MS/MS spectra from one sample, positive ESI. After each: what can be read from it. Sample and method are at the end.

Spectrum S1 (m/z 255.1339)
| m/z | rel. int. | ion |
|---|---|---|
| 84.081 | 82 | C5H10N+ |
| 105.034 | 66 | C7H5O+ |
| 109.065 | 17 | C7H9O+ |
| 130.050 | 14 | C5H8NO3+ |
| 130.086 | 14 | C6H12NO2+ |
| 138.037 | 18 |  |
| 162.022 | 18 |  |
| 166.032 | 74 |  |
| 166.086 | 40 | C9H12NO2+ |
| 168.048 | 22 |  |
| 177.055 | 16 | C10H9O3+ |
| 191.120 | 14 |  |
| 192.102 | 20 | C11H14NO2+ |
| 208.097 | 15 | C11H14NO3+ |
| 209.097 | 100 |  |
| 209.128 | 41 | C11H17N2O2+ |
| 238.108 | 54 | C12H16NO4+ |
| 255.134 | 72 | C12H19N2O4+ precursor |
Best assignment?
Composition C12H19N2O4+; not identified further. It comes off at 1.8 min.

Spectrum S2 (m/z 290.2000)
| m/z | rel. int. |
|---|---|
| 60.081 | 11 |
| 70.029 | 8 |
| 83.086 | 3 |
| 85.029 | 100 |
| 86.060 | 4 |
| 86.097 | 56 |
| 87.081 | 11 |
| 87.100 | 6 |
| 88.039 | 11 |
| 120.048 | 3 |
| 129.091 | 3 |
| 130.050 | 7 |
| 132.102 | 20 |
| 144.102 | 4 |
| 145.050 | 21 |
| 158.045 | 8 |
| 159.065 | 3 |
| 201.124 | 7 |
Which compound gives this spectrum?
Small ions: 88.039 C3H6NO2+, 87.081 C5H11O+, 86.097 C5H12N+, 85.029 C4H5O2+, 70.029 C3H4NO+, 60.081 C3H10N+. Often a marker: 86.097 (leucine or isoleucine immonium), 85.029 (the acylcarnitine marker); isomers are possible. It comes off at 1.8 min.

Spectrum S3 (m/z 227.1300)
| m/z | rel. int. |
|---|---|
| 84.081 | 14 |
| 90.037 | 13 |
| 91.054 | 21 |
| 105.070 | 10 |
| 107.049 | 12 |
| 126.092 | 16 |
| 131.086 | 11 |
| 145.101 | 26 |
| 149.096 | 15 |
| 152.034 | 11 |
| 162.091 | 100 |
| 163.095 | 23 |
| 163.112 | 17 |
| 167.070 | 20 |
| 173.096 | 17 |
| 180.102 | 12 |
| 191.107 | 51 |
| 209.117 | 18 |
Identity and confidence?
Small ions: 149.096 C10H13O+, 105.070 C8H9+, 91.054 C7H7+, 84.081 C5H10N+. Often a marker: 91.054 (benzyl or tropylium); isomers are possible. It comes off at 1.8 min.

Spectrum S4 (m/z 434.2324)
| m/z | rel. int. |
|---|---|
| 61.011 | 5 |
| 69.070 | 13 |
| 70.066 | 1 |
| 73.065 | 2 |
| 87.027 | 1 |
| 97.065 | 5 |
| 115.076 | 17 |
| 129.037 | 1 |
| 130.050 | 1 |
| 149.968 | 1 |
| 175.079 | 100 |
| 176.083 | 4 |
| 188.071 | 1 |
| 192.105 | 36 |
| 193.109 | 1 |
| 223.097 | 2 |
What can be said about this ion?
Tentative formulas, best first: C19H36N3O6S+ (97% of fragment height). Top candidate: [M+H]+ of C19H35N3O6S. Assuming C19H36N3O6S+: fragment formulas: 192.105 C8H18NO2S+, 175.079 C8H15O2S+, 115.076 C6H11O2+, 97.065 C6H9O+, 69.070 C5H9+, 61.011 C2H5S+. It comes off at 1.9 min.

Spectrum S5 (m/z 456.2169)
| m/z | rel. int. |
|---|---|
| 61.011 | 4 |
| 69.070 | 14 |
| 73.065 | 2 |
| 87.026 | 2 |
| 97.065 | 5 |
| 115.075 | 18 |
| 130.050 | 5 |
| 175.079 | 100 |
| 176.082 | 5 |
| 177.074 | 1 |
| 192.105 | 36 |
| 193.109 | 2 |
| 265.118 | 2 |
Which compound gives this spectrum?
Tentative formulas, best first: C21H34N3O6S+ (97% of fragment height). Top candidate: [M+H]+ of C21H33N3O6S. Assuming C21H34N3O6S+: peaks explained: 192.105 C8H18NO2S+, 175.079 C8H15O2S+, 130.050 C5H8NO3+, 115.075 C6H11O2+, 97.065 C6H9O+, 69.070 C5H9+, 61.011 C2H5S+. It comes off at 1.9 min.

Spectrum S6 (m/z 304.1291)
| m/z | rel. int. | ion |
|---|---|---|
| 83.061 | 3 |  |
| 84.045 | 5 | C4H6NO+ |
| 85.029 | 2 |  |
| 101.071 | 3 |  |
| 129.066 | 13 | C5H9N2O2+ |
| 130.051 | 18 | C5H8NO3+ |
| 130.065 | 100 | C9H8N+ indolylmethyl (quinolinium) |
| 131.069 | 3 |  |
| 147.077 | 17 | C5H11N2O3+ |
| 158.060 | 12 | C10H8NO+ |
| 172.043 | 3 |  |
| 175.087 | 6 | C10H11N2O+ |
| 197.074 | 1 |  |
| 213.102 | 2 |  |
| 215.085 | 2 |  |
| 241.097 | 5 | C14H13N2O2+ |
| 261.091 | 1 |  |
| 304.130 | 2 | C15H18N3O4+ precursor |
Annotation?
[M+H]+ of C15H17N3O4, probably indol-3-ylacetylglutamine, NC(=O)CCC(NC(=O)Cc1c[nH]c2ccccc12)C(=O)O. It comes off at 1.9 min.
Candidates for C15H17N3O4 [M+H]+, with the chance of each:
- indol-3-ylacetylglutamine, NC(=O)CCC(NC(=O)Cc1c[nH]c2ccccc12)C(=O)O, p=0.72
- something else, p=0.28

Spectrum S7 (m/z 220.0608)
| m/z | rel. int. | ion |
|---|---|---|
| 84.045 | 5 | C4H6NO+ |
| 91.054 | 4 |  |
| 102.055 | 2 |  |
| 105.034 | 1 |  |
| 118.065 | 2 |  |
| 136.076 | 4 |  |
| 146.060 | 6 | C9H8NO+ |
| 160.076 | 2 |  |
| 174.055 | 12 | C10H8NO2+ |
| 175.087 | 1 |  |
| 192.066 | 100 | C10H10NO3+ |
| 193.069 | 4 |  |
| 220.061 | 82 | C11H10NO4+ precursor |
Which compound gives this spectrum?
[M+H]+ of C11H9NO4; best candidate, uncertain: 4-hydroxy-8-methoxyquinoline-2-carboxylic acid, COc1cccc2c(O)cc(C(=O)O)nc12. It comes off at 1.9 min.
Candidates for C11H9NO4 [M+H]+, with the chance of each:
- 4-hydroxy-8-methoxyquinoline-2-carboxylic acid, COc1cccc2c(O)cc(C(=O)O)nc12, p=0.56
- something else, p=0.44

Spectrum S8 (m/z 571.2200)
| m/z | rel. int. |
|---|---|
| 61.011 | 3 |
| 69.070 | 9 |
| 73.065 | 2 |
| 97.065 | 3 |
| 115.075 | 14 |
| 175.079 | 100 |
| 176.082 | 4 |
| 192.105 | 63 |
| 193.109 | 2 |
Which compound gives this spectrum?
Small ions: 115.075 C6H11O2+, 69.070 C5H9+. It comes off at 1.9 min.

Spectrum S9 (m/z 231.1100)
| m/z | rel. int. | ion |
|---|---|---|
| 69.070 | 7 | C5H9+ |
| 70.066 | 12 | C4H8N+ |
| 86.097 | 21 |  |
| 91.054 | 15 | C7H7+ |
| 101.024 | 7 |  |
| 107.049 | 7 | C7H7O+ |
| 113.071 | 29 | C5H9N2O+ |
| 130.050 | 8 |  |
| 130.065 | 17 | C9H8N+ |
| 144.081 | 9 | C10H10N+ |
| 146.060 | 12 | C9H8NO+ |
| 152.071 | 11 | C8H10NO2+ |
| 154.065 | 6 | C11H8N+ |
| 158.097 | 100 | C11H12N+ |
| 168.081 | 19 | C12H10N+ |
| 188.071 | 30 | C11H10NO2+ |
| 214.087 | 30 | C13H12NO2+ |
| 231.113 | 26 | C13H15N2O2+ precursor |
Identity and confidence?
C13H15N2O2+; most likely C13H14N2O2 as [M+H]+. No structure assigned. It comes off at 1.9 min.

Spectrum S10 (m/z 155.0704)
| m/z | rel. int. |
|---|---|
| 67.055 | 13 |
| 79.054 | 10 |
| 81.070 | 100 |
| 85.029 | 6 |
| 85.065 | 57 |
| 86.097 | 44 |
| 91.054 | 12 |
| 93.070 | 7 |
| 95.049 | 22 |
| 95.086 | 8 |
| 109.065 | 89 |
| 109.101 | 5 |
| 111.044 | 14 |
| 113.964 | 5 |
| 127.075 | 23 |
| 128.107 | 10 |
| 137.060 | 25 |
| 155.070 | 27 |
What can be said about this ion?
Precursor loses H2O to 137.060, CO to 127.075, CH2O2 to 109.065, C2H2O3 to 81.070. Small ions: 127.075 C7H11O2+, 111.044 C6H7O2+, 109.065 C7H9O+, 95.086 C7H11+, 95.049 C6H7O+, 93.070 C7H9+, 91.054 C7H7+, 85.065 C5H9O+, 85.029 C4H5O2+, 81.070 C6H9+, 79.054 C6H7+, 67.055 C5H7+. It comes off at 1.9 min.

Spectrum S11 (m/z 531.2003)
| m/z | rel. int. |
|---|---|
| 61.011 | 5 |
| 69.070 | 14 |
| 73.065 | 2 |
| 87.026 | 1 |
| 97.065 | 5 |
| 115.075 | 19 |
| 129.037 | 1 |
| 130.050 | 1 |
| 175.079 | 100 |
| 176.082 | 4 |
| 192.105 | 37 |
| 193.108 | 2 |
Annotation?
Small ions: 115.075 C6H11O2+, 97.065 C6H9O+, 69.070 C5H9+. It comes off at 1.9 min.

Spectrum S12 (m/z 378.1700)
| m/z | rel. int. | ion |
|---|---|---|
| 70.066 | 4 | C4H8N+ |
| 100.076 | 29 | C5H10NO+ |
| 107.086 | 4 | C8H11+ |
| 114.066 | 4 | C4H8N3O+ |
| 124.076 | 4 |  |
| 136.076 | 5 | C8H10NO+ |
| 141.102 | 100 | C7H13N2O+ |
| 149.096 | 5 | C10H13O+ |
| 159.092 | 4 | C10H11N2+ |
| 167.107 | 7 | C10H15O2+ |
| 169.097 | 65 | C8H13N2O2+ |
| 185.117 | 4 |  |
| 188.071 | 11 | C11H10NO2+ |
| 197.092 | 10 | C9H13N2O3+ |
| 201.124 | 5 | C9H17N2O3+ |
| 202.144 | 7 | C10H20NO3+ |
| 205.098 | 5 | C11H13N2O2+ |
| 332.161 | 8 |  |
What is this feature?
C15H28N3O6S+; most likely C15H27N3O6S as [M+H]+. No structure assigned. A better scan would help confirm this. It comes off at 1.9 min.

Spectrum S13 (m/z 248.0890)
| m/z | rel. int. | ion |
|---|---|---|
| 56.050 | 3 |  |
| 83.061 | 8 |  |
| 84.045 | 88 | C4H6NO+ |
| 85.029 | 2 |  |
| 85.048 | 6 |  |
| 86.097 | 2 |  |
| 91.054 | 100 | C7H7+ |
| 92.058 | 12 |  |
| 101.071 | 7 |  |
| 102.055 | 25 | C4H8NO2+ |
| 107.086 | 2 |  |
| 122.027 | 3 |  |
| 129.066 | 63 |  |
| 130.050 | 38 | C5H8NO3+ |
| 130.070 | 5 |  |
| 136.076 | 78 | C8H10NO+ |
| 137.079 | 13 |  |
| 211.152 | 2 |  |
Best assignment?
Ion formula probably C11H15NNaO4+. Another ion of the same compound would help confirm this. It comes off at 1.9 min.

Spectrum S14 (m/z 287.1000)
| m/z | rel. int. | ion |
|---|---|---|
| 84.045 | 14 | C4H6NO+ |
| 93.070 | 10 | C7H9+ |
| 95.086 | 8 | C7H11+ |
| 99.081 | 8 | C6H11O+ |
| 116.071 | 24 | C5H10NO2+ |
| 125.060 | 8 | C7H9O2+ |
| 128.107 | 100 | C7H14NO+ |
| 130.050 | 22 | C5H8NO3+ |
| 130.065 | 91 | C9H8N+ |
| 141.091 | 14 | C8H13O2+ |
| 144.102 | 8 | C7H14NO2+ |
| 158.060 | 62 | C10H8NO+ |
| 175.087 | 8 | C10H11N2O+ |
| 187.112 | 11 |  |
| 205.122 | 11 |  |
| 233.118 | 14 |  |
| 251.128 | 11 |  |
| 287.101 | 31 | C13H16N2NaO4+ precursor |
Identity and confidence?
Tentatively Phenylacetylglutamine, NC(=O)CCC(NC(=O)Cc1ccccc1)C(=O)O or a related isomer (C13H16N2O4, [M+Na]+). A better scan would help confirm this. It comes off at 1.9 min.
Candidates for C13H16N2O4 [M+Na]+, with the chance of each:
- Phenylacetylglutamine, NC(=O)CCC(NC(=O)Cc1ccccc1)C(=O)O, p=0.37
- something else, p=0.63

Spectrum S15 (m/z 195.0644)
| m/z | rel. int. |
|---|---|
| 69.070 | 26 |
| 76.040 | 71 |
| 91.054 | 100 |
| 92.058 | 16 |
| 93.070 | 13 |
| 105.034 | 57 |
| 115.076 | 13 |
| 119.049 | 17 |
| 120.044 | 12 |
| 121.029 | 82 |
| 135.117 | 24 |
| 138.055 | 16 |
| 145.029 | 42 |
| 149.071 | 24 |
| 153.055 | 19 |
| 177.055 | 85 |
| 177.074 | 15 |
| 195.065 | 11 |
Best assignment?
Precursor loses H2O to 177.055, C2H2O to 153.055. Small ions: 153.055 C8H9O3+, 138.055 C7H8NO2+, 115.076 C6H11O2+, 93.070 C7H9+, 91.054 C7H7+, 76.040 C2H6NO2+, 69.070 C5H9+. Often a marker: 91.054 (benzyl or tropylium); isomers are possible. It comes off at 1.9 min.

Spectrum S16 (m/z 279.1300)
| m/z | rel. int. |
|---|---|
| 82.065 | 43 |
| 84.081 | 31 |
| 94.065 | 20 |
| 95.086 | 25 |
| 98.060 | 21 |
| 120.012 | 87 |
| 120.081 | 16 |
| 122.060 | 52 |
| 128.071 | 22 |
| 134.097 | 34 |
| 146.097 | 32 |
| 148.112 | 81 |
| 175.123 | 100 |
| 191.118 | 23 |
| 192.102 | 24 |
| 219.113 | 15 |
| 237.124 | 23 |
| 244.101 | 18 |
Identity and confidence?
Small ions: 148.112 C10H14N+, 134.097 C9H12N+, 128.071 C6H10NO2+, 122.060 C7H8NO+, 120.081 C8H10N+, 98.060 C5H8NO+, 95.086 C7H11+, 94.065 C6H8N+, 84.081 C5H10N+, 82.065 C5H8N+. Often a marker: 120.081 (phenylalanine immonium), 84.081 (lysine or pipecolate immonium); isomers are possible. It comes off at 2.0 min.

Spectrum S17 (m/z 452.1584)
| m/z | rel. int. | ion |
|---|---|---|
| 85.029 | 15 | C4H5O2+ |
| 93.070 | 18 | C7H9+ |
| 114.066 | 16 |  |
| 117.070 | 12 | C9H9+ |
| 119.086 | 20 | C9H11+ |
| 121.065 | 16 | C8H9O+ |
| 126.022 | 16 | C2H8NO3S+ |
| 135.044 | 32 | C8H7O2+ |
| 135.081 | 51 | C9H11O+ |
| 147.081 | 9 | C10H11O+ |
| 153.091 | 16 | C9H13O2+ |
| 163.076 | 83 | C10H11O2+ |
| 165.091 | 9 | C10H13O2+ |
| 181.086 | 76 | C10H13O3+ |
| 199.097 | 53 | C10H15O4+ |
| 259.100 | 100 | C12H19O4S+ |
| 276.126 | 59 | C12H22NO4S+ |
| 326.196 | 11 | C17H28NO5+ |
What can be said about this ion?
Ion formula probably C18H30NO10S+. It comes off at 2.0 min.

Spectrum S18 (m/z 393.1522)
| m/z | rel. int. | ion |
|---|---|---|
| 149.074 | 2 |  |
| 204.088 | 8 | C9H10N5O+ |
| 216.088 | 100 | C10H10N5O+ |
| 217.092 | 4 |  |
| 230.104 | 8 | C11H12N5O+ |
| 240.088 | 32 |  |
| 241.093 | 2 |  |
| 246.099 | 7 |  |
| 258.098 | 4 |  |
| 268.083 | 6 |  |
| 272.114 | 5 |  |
| 300.109 | 82 | C14H14N5O3+ |
| 301.112 | 6 |  |
| 333.131 | 3 |  |
| 343.116 | 3 |  |
| 361.126 | 6 | C15H17N6O5+ |
| 375.142 | 4 | C16H19N6O5+ |
| 393.153 | 26 | C16H21N6O6+ precursor |
What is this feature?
[M+H]+ of C16H20N6O6; best candidate, uncertain: COC(=O)NC(C(=O)OC)C(O)Cc1c(C)nc2n(C)c3nc[nH]c3c(=O)n12. Class: Carboxylic acids and derivatives. It comes off at 2.0 min.
Candidates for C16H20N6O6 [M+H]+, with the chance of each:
- COC(=O)NC(C(=O)OC)C(O)Cc1c(C)nc2n(C)c3nc[nH]c3c(=O)n12, p=0.67
- COC(=O)NC(CC(O)c1c(C)nc2n(C)c3nc[nH]c3c(=O)n12)C(=O)OC (in silico), p=0.03
- something else, p=0.30

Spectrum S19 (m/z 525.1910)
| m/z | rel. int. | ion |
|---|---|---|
| 57.034 | 5 | C3H5O+ |
| 85.029 | 5 | C4H5O2+ |
| 119.086 | 8 | C9H11+ |
| 130.050 | 4 | C5H8NO3+ |
| 147.081 | 8 | C10H11O+ |
| 204.088 | 9 | C9H10N5O+ |
| 216.088 | 100 | C10H10N5O+ |
| 230.104 | 8 |  |
| 240.088 | 24 |  |
| 246.099 | 5 |  |
| 268.083 | 6 |  |
| 272.114 | 5 |  |
| 300.109 | 94 |  |
| 301.111 | 5 |  |
| 361.126 | 16 |  |
| 375.142 | 9 |  |
| 393.152 | 57 | C16H21N6O6+ |
| 394.155 | 4 |  |
Which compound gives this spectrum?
[M+H]+ of C21H28N6O10; best candidate, uncertain: COC(=O)NC(C(=O)OC)C(O)Cc1c(C)nc2n(C)c3c(ncn3C3OC(CO)C(O)C3O)c(=O)n12. It comes off at 2.0 min.
Candidates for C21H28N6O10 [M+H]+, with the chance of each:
- COC(=O)NC(C(=O)OC)C(O)Cc1c(C)nc2n(C)c3c(ncn3C3OC(CO)C(O)C3O)c(=O)n12, p=0.58
- something else, p=0.42

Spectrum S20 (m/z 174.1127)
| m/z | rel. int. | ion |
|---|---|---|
| 61.011 | 2 |  |
| 69.070 | 13 | C5H9+ |
| 73.065 | 2 |  |
| 81.070 | 3 |  |
| 85.065 | 2 |  |
| 86.097 | 100 | C5H12N+ |
| 87.100 | 2 |  |
| 97.065 | 3 |  |
| 98.068 | 2 |  |
| 100.076 | 2 |  |
| 109.065 | 3 |  |
| 127.075 | 2 |  |
| 128.107 | 41 | C7H14NO+ |
| 132.102 | 20 | C6H14NO2+ |
| 134.060 | 3 |  |
| 137.060 | 2 |  |
| 146.060 | 16 |  |
| 174.111 | 2 | C8H16NO3+ precursor |
Annotation?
Tentatively N-acetyl-l-leucine, CC(=O)NC(CC(C)C)C(=O)O or a related isomer (C8H15NO3, [M+H]+). It comes off at 2.0 min.
Candidates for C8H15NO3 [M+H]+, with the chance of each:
- N-acetyl-l-leucine, CC(=O)NC(CC(C)C)C(=O)O, p=0.62
- N-Acetyl-allo-isoleucine, CCC(C)C(NC(C)=O)C(=O)O, p=0.06
- N-acetyl-d-norleucine, CCCCC(NC(C)=O)C(=O)O, p=0.06
- something else, p=0.26

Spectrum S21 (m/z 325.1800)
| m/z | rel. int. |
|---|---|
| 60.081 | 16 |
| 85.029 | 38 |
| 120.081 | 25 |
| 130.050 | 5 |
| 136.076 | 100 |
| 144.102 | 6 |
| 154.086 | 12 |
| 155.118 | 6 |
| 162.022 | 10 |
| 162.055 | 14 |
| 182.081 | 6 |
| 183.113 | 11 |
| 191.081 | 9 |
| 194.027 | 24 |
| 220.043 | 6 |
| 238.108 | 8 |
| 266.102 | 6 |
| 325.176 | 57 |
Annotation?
Small ions: 144.102 C7H14NO2+, 136.076 C8H10NO+, 120.081 C8H10N+, 85.029 C4H5O2+, 60.081 C3H10N+. Often a marker: 136.076 (tyrosine immonium), 120.081 (phenylalanine immonium), 85.029 (the acylcarnitine marker); isomers are possible. It comes off at 2.0 min.

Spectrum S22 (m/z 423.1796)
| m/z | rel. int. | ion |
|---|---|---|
| 85.029 | 4 |  |
| 86.060 | 40 | C4H8NO+ |
| 86.097 | 4 | C5H12N+ |
| 98.060 | 8 | C5H8NO+ |
| 115.087 | 27 | C5H11N2O+ |
| 120.081 | 5 | C8H10N+ |
| 125.071 | 5 | C6H9N2O+ |
| 142.086 | 4 | C7H12NO2+ |
| 145.050 | 47 | C6H9O4+ |
| 180.066 | 8 | C9H10NO3+ |
| 193.122 | 4 | C12H17O2+ |
| 198.076 | 12 | C9H12NO4+ |
| 205.053 | 24 | C8H13O4S+ |
| 257.095 | 13 | C11H17N2O3S+ |
| 275.106 | 5 | C11H19N2O4S+ |
| 293.116 | 100 | C11H21N2O5S+ |
| 294.119 | 6 |  |
| 405.169 | 33 | C17H29N2O7S+ |
What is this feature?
[M+H]+ of C17H30N2O8S; best candidate, uncertain: CC(C)(CO)C(O)C(=O)NCCC(=O)NCCSC(=O)CC(O)CCC(=O)O. It comes off at 2.0 min.
Candidates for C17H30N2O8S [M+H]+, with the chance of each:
- CC(C)(CO)C(O)C(=O)NCCC(=O)NCCSC(=O)CC(O)CCC(=O)O, p=0.66
- something else, p=0.34

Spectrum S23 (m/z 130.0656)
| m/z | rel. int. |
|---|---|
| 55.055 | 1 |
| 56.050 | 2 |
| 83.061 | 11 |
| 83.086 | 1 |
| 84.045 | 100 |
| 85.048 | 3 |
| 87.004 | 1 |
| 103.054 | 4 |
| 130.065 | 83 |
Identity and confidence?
Ion formula probably C9H8N+. Another ion of the same compound would help confirm this. Some main peaks are unassigned, so the spectrum may be mixed. It comes off at 2.0 min.

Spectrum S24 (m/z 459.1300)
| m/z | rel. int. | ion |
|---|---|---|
| 86.097 | 1 |  |
| 120.066 | 2 |  |
| 163.075 | 1 |  |
| 182.050 | 62 | C6H8N5S+ |
| 183.053 | 1 |  |
| 208.029 | 100 | C7H6N5OS+ |
| 209.032 | 3 |  |
| 214.144 | 1 |  |
| 223.097 | 2 |  |
| 327.087 | 52 | C11H15N6O4S+ |
| 328.090 | 2 |  |
Which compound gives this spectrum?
[M+H]+ of C16H22N6O8S, probably CSc1nc(NC(=O)NC(C(=O)O)C(C)O)c2ncn(C3OC(CO)C(O)C3O)c2n1. Class: Purine nucleosides. It comes off at 2.0 min.
Candidates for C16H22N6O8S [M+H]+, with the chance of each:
- CSc1nc(NC(=O)NC(C(=O)O)C(C)O)c2ncn(C3OC(CO)C(O)C3O)c2n1, p=0.74
- something else, p=0.26

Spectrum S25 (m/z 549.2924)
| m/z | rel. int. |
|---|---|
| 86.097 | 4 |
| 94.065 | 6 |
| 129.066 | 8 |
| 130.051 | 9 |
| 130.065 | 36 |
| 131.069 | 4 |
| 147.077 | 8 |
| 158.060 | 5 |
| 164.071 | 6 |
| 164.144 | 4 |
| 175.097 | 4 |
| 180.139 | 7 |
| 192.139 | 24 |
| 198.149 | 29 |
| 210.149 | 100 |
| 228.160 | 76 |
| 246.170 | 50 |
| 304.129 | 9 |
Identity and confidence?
Small ions: 147.077 C5H11N2O3+, 130.065 C9H8N+, 130.051 C5H8NO3+, 129.066 C5H9N2O2+, 94.065 C6H8N+. Often a marker: 130.065 (indole methylene); isomers are possible. Tentative formulas, best first: C27H41N4O8+ (100% of fragment height). It comes off at 2.0 min.

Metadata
Source: Homo sapiens
Mass spectrometer: Q Exactive
Clinical group: healthy
Material: urine
Extract: methanol
Method: C18 positive ESI, Q Exactive
Data set: Amerindians UrbanizationGradient
Repository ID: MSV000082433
